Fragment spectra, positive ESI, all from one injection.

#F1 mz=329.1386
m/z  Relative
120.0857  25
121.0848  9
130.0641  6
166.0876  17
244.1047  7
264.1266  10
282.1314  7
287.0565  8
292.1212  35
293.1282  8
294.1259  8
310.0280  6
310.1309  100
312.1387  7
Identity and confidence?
Tentative composition C15H22NO7+. What was isolated is the M+1 isotope of that ion. Estimated probability 0.57. Elutes at 46 s.

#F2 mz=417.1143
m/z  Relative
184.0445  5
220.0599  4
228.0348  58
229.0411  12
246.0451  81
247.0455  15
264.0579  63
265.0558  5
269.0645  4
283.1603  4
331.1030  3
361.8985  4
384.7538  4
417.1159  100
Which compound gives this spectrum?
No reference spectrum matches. Ranked ion formulas (unconfirmed): C16H21N2O11+, score 0.11. Elutes at 185 s.

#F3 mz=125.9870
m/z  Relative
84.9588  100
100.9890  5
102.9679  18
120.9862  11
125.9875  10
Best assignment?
Likely inorganic or metal-containing ion. Estimated probability 0.80. Elutes at 54 s.

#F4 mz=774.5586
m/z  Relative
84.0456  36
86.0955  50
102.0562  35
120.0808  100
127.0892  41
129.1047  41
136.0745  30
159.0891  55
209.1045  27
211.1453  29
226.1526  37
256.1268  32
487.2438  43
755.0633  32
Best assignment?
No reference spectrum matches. No formula scored well. Fragments with one fitting formula: 102.0562 C4H8NO2+, 86.0955 C5H12N+, 84.0456 C4H6NO+. Elutes at 191 s.

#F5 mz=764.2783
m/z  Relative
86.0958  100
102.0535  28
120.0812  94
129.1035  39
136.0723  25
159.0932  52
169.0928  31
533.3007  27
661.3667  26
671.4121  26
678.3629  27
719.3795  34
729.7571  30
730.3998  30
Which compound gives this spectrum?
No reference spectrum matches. No formula scored well. Fragments with one fitting formula: 102.0535 C4H8NO2+, 86.0958 C5H12N+. Elutes at 213 s.

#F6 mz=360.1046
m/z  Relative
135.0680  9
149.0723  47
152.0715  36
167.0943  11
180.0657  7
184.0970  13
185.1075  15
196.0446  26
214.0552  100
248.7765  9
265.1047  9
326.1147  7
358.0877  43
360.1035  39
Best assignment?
[M+H]+ of C17H17N3O4S; best candidate, uncertain: Omeprazole sulfide 5-carboxylic acid, COc1ccc2nc(SCc3ncc(C(=O)O)c(OC)c3C)[nH]c2c1. Class: Benzimidazoles. A better scan would help confirm this. Estimated probability 0.58. Elutes at 155 s.
Structure candidates for C17H17N3O4S [M+H]+, most likely first: Omeprazole sulfide 5-carboxylic acid, COc1ccc2nc(SCc3ncc(C(=O)O)c(OC)c3C)[nH]c2c1 0.58; COC(=O)c1cnc(CSc2nc3ccc(OC)cc3[nH]2)cc1OC (in silico) 0.04; other 0.38

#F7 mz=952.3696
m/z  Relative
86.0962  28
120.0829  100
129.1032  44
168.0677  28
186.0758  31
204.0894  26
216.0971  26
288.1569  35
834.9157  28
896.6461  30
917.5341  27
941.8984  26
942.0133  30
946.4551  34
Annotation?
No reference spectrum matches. No formula scored well. Fragments with one fitting formula: 86.0962 C5H12N+. Elutes at 219 s.

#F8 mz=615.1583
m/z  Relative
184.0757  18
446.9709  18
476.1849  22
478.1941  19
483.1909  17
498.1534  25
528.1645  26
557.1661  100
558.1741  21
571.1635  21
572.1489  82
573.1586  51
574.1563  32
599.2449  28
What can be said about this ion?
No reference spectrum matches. No formula scored well. Precursor loses HNCO to 572.1489, CO2 to 571.1635. Elutes at 243 s.

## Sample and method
Source: Homo sapiens
Acquired on: maXis
Preparation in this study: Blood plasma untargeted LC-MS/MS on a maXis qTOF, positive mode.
Clinical group: after antibiotics
Treatment: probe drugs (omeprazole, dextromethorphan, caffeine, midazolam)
Time: 240 min after dosing
Method: LC-MS/MS positive mode maXis
Material: blood plasma
Data set: INN - Drug Metabolism Blood
Accession: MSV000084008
